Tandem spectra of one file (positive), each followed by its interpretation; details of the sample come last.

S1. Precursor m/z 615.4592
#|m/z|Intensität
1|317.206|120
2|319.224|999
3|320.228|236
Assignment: Ion formula probably C36H64NaO6+. A better scan would help confirm this. Estimated probability 0.89. RT = 392 s.
Annotated peaks: 319.224 C18H32NaO3+

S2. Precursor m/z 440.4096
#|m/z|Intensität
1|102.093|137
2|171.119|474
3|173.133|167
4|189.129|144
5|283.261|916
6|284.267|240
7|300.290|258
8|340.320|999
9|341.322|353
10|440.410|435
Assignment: Ion formula probably C27H54NO3+. Estimated probability 0.60. RT = 405 s.
Annotated peaks: 440.410 C27H54NO3+ precursor; 340.320 C21H42NO2+; 300.290 C18H38NO2+; 189.129 C13H17O+; 173.133 C13H17+; 102.093 C5H12NO+

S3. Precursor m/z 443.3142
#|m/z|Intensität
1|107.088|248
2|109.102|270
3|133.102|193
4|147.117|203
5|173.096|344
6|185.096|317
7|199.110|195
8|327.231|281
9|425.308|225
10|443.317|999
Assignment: Ion formula probably C28H43O4+. RT = 459 s

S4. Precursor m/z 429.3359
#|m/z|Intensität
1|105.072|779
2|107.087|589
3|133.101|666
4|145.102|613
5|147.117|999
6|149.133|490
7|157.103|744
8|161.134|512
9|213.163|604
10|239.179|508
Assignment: The ion is C28H45O3+. A better scan would help confirm this. RT = 450 s

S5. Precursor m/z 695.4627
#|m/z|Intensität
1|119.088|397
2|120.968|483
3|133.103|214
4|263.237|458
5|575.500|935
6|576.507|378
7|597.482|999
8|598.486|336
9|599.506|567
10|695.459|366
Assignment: The ion is C37H69NaO8P+. Likely class: Glycerophospholipids. A better scan would help confirm this. Estimated probability 0.96. RT = 538 s.
Annotated peaks: 695.459 C37H69NaO8P+ precursor; 599.506 C37H68NaO4+; 575.500 C35H68NaO4+; 120.968 C2H2O4P+

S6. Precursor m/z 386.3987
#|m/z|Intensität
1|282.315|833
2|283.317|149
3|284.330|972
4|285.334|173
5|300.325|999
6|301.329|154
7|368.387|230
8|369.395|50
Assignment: Likely formula C24H51NO2 ([M+H]+, ion C24H52NO2+). Estimated probability 0.72. RT = 563 s.
Annotated peaks: 300.325 C19H42NO+; 284.330 C19H42N+; 282.315 C19H40N+

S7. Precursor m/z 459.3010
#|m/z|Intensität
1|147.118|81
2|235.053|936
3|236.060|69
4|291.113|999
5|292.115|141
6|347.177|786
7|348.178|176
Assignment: Fragments with one fitting formula: 147.118 C11H15+. Candidate ion formulas, none certain: C30H39N2O2+ (65% of fragment height). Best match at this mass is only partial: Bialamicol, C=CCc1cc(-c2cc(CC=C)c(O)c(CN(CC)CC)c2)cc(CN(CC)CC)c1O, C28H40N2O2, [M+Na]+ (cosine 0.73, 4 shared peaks). RT = 512 s

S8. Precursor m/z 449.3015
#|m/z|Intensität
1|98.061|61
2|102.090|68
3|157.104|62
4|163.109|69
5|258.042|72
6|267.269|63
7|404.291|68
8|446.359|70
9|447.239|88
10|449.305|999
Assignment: The ion is C28H42NaO3+. This ion alone may not settle the call. RT = 455 s

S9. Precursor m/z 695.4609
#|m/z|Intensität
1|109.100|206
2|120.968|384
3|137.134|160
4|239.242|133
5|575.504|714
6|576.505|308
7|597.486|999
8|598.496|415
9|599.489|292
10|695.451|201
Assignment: Likely the lipid PA 34:2 (C37H69O8P, [M+Na]+). Estimated probability 0.75. RT = 566 s.
Annotated peaks: 598.496 C37H67NaO4+•; 597.486 C37H66NaO4+; 575.504 C35H68NaO4+; 120.968 C2H2O4P+

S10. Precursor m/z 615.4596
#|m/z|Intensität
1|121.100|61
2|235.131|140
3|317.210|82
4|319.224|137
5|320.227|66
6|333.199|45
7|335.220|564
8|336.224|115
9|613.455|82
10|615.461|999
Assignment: Ion formula probably C36H64NaO6+. Estimated probability 0.85. RT = 497 s.
Annotated peaks: 335.220 C18H32NaO4+; 319.224 C18H32NaO3+; 235.131 C12H20NaO3+

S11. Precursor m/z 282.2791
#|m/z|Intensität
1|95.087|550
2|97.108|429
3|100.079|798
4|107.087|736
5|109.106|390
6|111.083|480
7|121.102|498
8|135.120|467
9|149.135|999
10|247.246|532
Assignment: The ion is C18H36NO+. Some main peaks are unassigned, so the spectrum may be mixed. RT = 440 s

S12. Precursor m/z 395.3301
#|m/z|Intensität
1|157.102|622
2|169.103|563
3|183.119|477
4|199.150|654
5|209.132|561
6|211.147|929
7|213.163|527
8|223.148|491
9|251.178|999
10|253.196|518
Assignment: The ion is C28H43O+. RT = 432 s

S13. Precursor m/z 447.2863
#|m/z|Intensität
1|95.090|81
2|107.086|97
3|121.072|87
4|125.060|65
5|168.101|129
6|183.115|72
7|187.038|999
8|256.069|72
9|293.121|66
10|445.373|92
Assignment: Likely formula C28H40O3 ([M+Na]+, ion C28H40NaO3+). A better scan would help confirm this. Estimated probability 0.84. RT = 501 s.
Annotated peaks: 187.038 C9H8NaO3+; 125.060 C7H9O2+; 107.086 C8H11+

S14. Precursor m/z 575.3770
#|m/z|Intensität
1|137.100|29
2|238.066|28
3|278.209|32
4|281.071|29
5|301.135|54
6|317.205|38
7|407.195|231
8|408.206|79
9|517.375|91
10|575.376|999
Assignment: The ion is C28H56NaO10+. A better scan would help confirm this. RT = 388 s

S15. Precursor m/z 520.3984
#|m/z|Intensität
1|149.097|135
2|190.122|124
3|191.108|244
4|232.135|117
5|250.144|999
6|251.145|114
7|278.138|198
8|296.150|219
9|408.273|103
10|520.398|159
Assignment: Candidate ion formulas, none certain: C31H54NO5+ (86% of fragment height). If C31H54NO5+: fragment formulas: 408.273 C23H38NO5+, 296.150 C15H22NO5+, 278.138 C15H20NO4+, 250.144 C14H20NO3+, 232.135 C14H18NO2+, 191.108 C12H15O2+, 190.122 C12H16NO+, 149.097 C10H13O+. RT = 523 s

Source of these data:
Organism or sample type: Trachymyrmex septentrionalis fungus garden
Mass spectrometer: maXis
Extract: dichloromethane:methanol 2:1
Method: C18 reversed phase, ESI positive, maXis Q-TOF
Material: fungus garden
Project: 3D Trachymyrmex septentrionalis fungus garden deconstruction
